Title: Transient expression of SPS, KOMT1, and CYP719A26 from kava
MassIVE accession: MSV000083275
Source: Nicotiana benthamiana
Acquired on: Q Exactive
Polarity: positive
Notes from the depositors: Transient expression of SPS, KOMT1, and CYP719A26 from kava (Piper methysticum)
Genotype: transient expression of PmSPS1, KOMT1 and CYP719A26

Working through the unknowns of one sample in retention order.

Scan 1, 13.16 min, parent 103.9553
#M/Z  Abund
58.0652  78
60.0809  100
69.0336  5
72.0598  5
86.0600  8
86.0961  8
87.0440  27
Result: No confident match or formula.

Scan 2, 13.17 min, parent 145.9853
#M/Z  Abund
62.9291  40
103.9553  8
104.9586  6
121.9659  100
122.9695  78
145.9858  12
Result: Reads as inorganic or metal-containing ion. Confidence 0.80.

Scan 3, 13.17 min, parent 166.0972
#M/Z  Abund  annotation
59.0605  6  C2H7N2+ (C6H5NO lost)
67.0291  5  C3H3N2+ (C5H9NO lost)
83.0602  11  C4H7N2+ (C4H5NO lost)
84.0557  3
84.0635  5
84.0806  3
107.0601  6  C6H7N2+ (C2H5NO lost)
108.0634  7
120.0809  3
123.0789  5
124.0868  75  C6H10N3+ (C2H2O lost)
125.0710  11  C6H9N2O+ (C2H3N lost)
125.0819  74
125.0902  12
125.1062  3
148.0865  9  C8H10N3+ (H2O lost)
149.0704  8  C8H9N2O+ (NH3 lost)
149.0818  16
149.0904  8
166.0969  100  C8H12N3O+ (precursor)
Result: Ion C8H12N3O+, likely [M+H]+ of C8H11N3O; structure open. Confidence 0.87.
Structure candidates for C8H11N3O [M+H]+, most likely first: N-(2,5-dimethylpyrimidin-4-yl)acetamide, CC(=O)Nc1nc(C)ncc1C (in silico): 0.09; CC(=O)Nc1cnc(C)nc1C (in silico): 0.04; CC(=O)Nc1nc(C)cnc1C (in silico): 0.04; not listed: 0.83

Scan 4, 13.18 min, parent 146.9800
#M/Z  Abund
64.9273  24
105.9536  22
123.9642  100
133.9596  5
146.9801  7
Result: Likely magnesium adduct ion: MgC2H4N2O2Cl+. Confidence 0.69.

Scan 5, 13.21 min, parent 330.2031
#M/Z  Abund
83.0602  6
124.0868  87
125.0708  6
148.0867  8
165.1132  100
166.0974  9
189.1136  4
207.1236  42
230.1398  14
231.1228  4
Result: Ranked ion formulas (unconfirmed): C16H24N7O+ 0.64. Top candidate: [M+H]+ of C16H23N7O. Assuming C16H24N7O+: fragment formulas: 230.1398 C12H16N5+, 207.1236 C10H15N4O+, 189.1136 C10H13N4+, 166.0974 C8H12N3O+, 165.1132 C8H13N4+, 148.0867 C8H10N3+, 125.0708 C6H9N2O+, 124.0868 C6H10N3+, 83.0602 C4H7N2+.

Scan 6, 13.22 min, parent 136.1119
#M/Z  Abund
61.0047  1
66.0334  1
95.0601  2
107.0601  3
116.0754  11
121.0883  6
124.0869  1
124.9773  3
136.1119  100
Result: Ion formula probably C9H14N+.

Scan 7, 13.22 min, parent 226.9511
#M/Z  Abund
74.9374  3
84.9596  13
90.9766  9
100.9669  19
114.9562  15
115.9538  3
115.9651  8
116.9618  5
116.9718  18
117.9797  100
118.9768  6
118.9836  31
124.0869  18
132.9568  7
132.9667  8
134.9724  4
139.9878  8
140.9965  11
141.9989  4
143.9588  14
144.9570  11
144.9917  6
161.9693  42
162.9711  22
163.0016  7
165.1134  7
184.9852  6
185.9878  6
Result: Reads as inorganic or metal-containing ion. Confidence 0.80.

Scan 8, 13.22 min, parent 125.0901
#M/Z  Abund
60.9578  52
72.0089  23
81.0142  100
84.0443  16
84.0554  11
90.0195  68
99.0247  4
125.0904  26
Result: Unknown.

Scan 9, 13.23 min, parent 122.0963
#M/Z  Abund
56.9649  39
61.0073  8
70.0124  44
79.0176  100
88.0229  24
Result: Ion formula probably C8H12N+. This spectrum alone may not be enough to confirm it. Some main peaks are unassigned, so the spectrum may be mixed.

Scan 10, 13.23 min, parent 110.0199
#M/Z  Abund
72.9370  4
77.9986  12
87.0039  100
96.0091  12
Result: Likely magnesium adduct ion: MgC2H4N3O+. A better scan would help confirm this. Confidence 0.90.

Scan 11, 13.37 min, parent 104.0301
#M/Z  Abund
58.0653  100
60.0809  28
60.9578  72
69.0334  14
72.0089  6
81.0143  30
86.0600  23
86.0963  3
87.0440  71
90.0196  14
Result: No confident match or formula.

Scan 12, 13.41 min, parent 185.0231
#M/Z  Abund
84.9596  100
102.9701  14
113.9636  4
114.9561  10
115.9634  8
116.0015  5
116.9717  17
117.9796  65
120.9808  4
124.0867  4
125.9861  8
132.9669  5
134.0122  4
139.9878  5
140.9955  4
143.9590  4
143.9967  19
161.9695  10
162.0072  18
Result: Reads as inorganic or metal-containing ion. Confidence 0.80.

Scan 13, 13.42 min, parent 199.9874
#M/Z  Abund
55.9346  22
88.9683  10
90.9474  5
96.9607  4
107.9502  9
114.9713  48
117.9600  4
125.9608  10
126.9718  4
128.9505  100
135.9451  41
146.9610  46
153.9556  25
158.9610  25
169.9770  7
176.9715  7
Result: Reads as inorganic or metal-containing ion. Confidence 0.80.

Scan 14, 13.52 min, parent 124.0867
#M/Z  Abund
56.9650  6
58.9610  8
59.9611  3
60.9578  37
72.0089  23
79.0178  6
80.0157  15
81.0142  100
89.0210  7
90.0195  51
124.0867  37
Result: Ion formula probably C6H10N3+. Some main peaks are unassigned, so the spectrum may be mixed.

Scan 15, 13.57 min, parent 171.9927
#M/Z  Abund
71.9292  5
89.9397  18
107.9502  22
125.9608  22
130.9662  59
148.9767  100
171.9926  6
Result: Reads as inorganic or metal-containing ion. Confidence 0.80.

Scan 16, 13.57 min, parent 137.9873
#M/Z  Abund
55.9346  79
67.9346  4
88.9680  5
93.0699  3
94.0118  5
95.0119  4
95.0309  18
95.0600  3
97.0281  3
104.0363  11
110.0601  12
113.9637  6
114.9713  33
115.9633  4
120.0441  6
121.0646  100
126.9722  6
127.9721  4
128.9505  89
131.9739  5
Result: Reads as inorganic or metal-containing ion. Confidence 0.80.

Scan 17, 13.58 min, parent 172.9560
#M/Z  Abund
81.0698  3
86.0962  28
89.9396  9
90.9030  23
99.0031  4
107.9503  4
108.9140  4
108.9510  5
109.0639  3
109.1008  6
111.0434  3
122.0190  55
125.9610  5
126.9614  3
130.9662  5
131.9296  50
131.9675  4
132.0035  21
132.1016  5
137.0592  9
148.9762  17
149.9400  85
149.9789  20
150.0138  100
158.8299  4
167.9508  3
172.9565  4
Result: Reads as inorganic or metal-containing ion. Confidence 0.80.

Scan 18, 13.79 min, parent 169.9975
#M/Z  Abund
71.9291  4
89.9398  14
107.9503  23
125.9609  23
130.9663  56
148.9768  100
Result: Reads as inorganic or metal-containing ion. Confidence 0.80.

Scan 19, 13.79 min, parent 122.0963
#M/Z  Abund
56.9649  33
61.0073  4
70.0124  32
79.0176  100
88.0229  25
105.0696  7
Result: Ion formula probably C8H12N+. This spectrum alone may not be enough to confirm it. Some main peaks are unassigned, so the spectrum may be mixed.
